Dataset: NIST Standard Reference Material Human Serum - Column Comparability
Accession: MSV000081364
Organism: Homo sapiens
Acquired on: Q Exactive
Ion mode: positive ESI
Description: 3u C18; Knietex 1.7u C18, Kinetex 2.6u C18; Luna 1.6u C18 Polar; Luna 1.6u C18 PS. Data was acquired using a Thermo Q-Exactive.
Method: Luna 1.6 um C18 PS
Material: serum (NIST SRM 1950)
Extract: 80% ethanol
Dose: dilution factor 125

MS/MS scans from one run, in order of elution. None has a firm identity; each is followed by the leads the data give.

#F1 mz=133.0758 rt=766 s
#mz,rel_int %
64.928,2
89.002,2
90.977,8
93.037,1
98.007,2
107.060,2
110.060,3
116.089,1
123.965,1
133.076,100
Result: Ion formula probably C8H9N2+. The call may need more than this one scan.

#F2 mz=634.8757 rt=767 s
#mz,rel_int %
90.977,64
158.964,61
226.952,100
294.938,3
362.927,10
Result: Likely inorganic or metal-containing ion.

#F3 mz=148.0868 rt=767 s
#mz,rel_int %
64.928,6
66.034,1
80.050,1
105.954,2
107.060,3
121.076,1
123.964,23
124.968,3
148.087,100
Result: Ion formula probably C8H10N3+.

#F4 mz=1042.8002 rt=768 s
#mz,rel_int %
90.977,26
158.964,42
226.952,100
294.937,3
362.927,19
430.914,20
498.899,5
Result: Probably not a sample metabolite as such: salt cluster ion, C15H11O26F6Na14+.

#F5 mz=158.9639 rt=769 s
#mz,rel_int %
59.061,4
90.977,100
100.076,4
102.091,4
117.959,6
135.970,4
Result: Likely inorganic or metal-containing ion.

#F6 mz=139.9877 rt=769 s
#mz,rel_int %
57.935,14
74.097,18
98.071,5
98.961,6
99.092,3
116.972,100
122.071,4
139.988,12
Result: Probably not a sample metabolite as such: nickel adduct ion, NiC4H6N2+.

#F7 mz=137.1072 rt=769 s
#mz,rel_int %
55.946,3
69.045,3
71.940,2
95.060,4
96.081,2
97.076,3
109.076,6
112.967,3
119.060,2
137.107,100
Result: The ion is C8H13N2+.

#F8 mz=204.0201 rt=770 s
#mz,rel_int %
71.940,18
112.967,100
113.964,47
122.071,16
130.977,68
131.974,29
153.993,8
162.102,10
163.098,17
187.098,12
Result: Likely inorganic or metal-containing ion. A better scan would help confirm this.
